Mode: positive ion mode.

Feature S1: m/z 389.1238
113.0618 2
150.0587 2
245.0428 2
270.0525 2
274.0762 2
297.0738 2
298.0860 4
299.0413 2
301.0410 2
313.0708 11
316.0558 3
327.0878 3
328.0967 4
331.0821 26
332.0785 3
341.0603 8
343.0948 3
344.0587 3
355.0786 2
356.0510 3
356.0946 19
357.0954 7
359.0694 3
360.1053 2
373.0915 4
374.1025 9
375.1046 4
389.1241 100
Tentatively Artemetin, COc1ccc(-c2oc3cc(OC)c(OC)c(O)c3c(=O)c2OC)cc1OC or a related isomer (C20H20O8, [M+H]+). Eluted at 5.4 min.

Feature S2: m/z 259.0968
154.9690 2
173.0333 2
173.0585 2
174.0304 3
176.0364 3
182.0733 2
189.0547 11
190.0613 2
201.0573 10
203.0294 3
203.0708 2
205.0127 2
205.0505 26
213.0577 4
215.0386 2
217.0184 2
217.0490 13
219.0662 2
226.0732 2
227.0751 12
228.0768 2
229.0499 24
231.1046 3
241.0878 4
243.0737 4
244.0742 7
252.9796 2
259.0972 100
Composition C15H15O4+; not identified further. This scan alone may not settle the call. Confidence 0.97. Eluted at 5.4 min.
Peak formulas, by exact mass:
- 189.0547 = C11H9O3+ (C4H6O lost)
- 203.0708 = C12H11O3+ (C3H4O lost)
- 205.0505 = C11H9O4+ (C4H6 lost)
- 217.0490 = C12H9O4+ (C3H6 lost)
- 219.0662 = C12H11O4+ (C3H4 lost)
- 229.0499 = C13H9O4+ (C2H6 lost)
- 244.0742 = C14H12O4+•
- 259.0972 = C15H15O4+ (precursor)

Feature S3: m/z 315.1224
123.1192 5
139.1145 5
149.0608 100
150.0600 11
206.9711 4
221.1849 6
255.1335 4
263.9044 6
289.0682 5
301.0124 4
Best ion formula, uncertain: C18H19O5+. Confidence 0.64. Eluted at 5.4 min.
Peak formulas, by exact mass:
- 149.0608 = C9H9O2+
Structure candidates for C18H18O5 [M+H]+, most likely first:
- Diethylene glycol dibenzoate, O=C(OCCOCCOC(=O)c1ccccc1)c1ccccc1, p=0.12
- none of these, p=0.88

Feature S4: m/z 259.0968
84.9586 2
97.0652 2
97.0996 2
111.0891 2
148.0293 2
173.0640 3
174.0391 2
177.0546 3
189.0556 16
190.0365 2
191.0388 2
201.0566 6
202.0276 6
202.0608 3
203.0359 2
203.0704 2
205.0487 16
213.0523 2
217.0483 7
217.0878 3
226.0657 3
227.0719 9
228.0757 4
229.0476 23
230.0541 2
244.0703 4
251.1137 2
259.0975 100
Composition C15H15O4+; not identified further. This scan alone may not settle the call. Eluted at 5.4 min.

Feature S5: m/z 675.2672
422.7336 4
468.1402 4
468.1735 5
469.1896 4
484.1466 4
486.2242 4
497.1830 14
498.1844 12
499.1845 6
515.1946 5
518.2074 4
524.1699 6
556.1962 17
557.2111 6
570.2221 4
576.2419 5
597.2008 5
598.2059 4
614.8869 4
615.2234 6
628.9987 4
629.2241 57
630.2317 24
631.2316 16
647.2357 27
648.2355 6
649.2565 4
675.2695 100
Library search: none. No formula scored well. Neutral losses: C2H4 to 647.2357, C2H6O to 629.2241. Eluted at 5.4 min.

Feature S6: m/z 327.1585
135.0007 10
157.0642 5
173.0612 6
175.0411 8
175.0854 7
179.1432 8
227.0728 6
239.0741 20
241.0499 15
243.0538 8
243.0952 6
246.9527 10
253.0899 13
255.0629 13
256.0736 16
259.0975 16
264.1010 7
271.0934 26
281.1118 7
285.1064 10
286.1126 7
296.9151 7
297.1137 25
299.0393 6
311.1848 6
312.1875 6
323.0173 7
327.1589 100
Composition C20H23O4+; not identified further. This scan alone may not settle the call. Eluted at 5.5 min.

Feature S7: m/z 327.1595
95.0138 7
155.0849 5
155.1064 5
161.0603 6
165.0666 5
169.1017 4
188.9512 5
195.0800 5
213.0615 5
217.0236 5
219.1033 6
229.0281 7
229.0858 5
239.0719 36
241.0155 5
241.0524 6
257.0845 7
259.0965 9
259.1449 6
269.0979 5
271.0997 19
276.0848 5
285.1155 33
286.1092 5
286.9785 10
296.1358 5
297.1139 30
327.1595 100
Likely formula C20H22O4 ([M+H]+, ion C20H23O4+). Eluted at 5.5 min.

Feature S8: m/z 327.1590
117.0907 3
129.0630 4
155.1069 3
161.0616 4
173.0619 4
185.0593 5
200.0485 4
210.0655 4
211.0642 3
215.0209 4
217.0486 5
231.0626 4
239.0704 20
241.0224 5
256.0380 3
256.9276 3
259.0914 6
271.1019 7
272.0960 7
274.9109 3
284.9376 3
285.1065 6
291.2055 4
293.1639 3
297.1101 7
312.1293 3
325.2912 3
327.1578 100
Likely formula C20H22O4 ([M+H]+, ion C20H23O4+). Eluted at 5.5 min.

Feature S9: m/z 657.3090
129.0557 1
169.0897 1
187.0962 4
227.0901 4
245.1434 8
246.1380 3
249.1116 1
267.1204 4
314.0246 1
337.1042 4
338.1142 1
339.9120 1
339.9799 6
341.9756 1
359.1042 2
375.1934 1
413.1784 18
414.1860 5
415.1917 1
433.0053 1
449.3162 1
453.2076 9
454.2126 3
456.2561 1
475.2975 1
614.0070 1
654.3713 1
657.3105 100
Best ion formula, uncertain: C30H50NaO14+. Confidence 0.51. Eluted at 5.6 min.
Peak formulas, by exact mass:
- 129.0557 = C6H9O3+
- 187.0962 = C9H15O4+
- 227.0901 = C9H16NaO5+
- 249.1116 = C14H17O4+
- 267.1204 = C12H20NaO5+
- 413.1784 = C18H30NaO9+
- 657.3105 = C30H50NaO14+ (precursor)

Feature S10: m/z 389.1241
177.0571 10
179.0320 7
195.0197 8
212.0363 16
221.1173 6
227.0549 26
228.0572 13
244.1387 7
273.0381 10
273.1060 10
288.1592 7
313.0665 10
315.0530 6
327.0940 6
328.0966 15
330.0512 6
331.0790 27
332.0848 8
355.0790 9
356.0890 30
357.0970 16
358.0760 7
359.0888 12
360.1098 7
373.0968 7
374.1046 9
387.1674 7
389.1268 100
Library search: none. No formula scored well. Neutral losses: CH4O to 357.0970, C3H9N to 330.0512. Eluted at 5.6 min.

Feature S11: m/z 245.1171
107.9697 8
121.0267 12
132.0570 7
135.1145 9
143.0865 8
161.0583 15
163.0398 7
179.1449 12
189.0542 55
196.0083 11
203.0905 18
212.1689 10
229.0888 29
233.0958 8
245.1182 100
Best ion formula, uncertain: C15H17O3+. Eluted at 5.6 min.

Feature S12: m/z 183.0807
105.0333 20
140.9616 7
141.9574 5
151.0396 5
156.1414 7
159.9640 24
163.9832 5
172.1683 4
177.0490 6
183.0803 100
Best ion formula, uncertain: C13H11O+. Eluted at 5.7 min.

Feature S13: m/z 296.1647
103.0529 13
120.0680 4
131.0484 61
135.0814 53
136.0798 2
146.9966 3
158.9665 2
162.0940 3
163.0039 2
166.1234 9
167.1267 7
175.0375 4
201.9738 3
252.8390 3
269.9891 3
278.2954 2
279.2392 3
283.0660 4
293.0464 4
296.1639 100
Composition C19H22NO2+; not identified further. This scan alone may not settle the call. Eluted at 5.7 min.

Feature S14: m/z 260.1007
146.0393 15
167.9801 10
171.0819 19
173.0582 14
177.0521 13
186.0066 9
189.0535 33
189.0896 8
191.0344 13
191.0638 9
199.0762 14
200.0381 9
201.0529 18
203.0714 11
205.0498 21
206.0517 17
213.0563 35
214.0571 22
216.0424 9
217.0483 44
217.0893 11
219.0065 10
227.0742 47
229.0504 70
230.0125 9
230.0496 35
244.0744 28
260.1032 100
Best ion formula, uncertain: C15H15O4+. What was isolated is the M+1 isotope of that ion. Eluted at 5.7 min.

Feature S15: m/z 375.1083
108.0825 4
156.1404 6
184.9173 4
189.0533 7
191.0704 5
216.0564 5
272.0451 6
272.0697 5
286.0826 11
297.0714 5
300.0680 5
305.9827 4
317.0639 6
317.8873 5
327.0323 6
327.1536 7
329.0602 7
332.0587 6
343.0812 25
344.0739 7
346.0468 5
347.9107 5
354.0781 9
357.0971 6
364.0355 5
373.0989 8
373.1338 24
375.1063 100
Best ion formula, uncertain: C19H19O8+. Eluted at 5.8 min.

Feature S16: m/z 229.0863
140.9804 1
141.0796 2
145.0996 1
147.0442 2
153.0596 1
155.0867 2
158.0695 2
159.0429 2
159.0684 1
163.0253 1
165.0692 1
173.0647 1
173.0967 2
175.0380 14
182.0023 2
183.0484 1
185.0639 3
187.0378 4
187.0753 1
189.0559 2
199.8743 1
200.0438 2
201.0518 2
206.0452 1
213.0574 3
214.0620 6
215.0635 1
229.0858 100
Composition C14H13O3+; not identified further. This scan alone may not settle the call. Eluted at 5.8 min.

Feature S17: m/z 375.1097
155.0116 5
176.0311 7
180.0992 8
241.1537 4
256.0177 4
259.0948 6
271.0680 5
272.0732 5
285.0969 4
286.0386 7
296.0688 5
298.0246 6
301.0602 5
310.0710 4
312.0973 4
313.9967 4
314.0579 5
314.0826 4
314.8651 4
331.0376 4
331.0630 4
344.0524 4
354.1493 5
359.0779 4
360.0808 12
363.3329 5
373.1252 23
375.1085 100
Best ion formula, uncertain: C19H19O8+. This scan alone may not settle the call. Eluted at 5.8 min.

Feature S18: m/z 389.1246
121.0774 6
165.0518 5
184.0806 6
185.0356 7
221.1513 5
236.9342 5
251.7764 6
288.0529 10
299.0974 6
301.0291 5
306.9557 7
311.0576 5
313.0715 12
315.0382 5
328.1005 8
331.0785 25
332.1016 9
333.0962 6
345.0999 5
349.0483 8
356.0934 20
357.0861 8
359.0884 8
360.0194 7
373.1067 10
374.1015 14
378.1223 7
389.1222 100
Best ion formula, uncertain: C20H21O8+. This scan alone may not settle the call. Eluted at 5.9 min.

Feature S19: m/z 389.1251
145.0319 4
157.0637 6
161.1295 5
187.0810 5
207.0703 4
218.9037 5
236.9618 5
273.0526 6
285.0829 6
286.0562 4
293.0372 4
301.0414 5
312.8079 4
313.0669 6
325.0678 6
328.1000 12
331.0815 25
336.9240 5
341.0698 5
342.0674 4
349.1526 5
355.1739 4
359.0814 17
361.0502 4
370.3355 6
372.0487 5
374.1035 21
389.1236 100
Best ion formula, uncertain: C20H21O8+. This scan alone may not settle the call. Eluted at 5.9 min.

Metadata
Sample origin: Citrus sinensis
MS platform: maXis 4G
Preparation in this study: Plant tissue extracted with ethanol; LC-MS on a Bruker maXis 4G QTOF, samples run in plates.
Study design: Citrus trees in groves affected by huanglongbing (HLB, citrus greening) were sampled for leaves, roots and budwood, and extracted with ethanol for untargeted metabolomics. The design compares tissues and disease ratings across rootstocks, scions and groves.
Health: Unclassified
Genotype: rootstock: Swingle
Hlb disease rating: 2.5
Material: Leaf
Strain: Valencia
Dataset: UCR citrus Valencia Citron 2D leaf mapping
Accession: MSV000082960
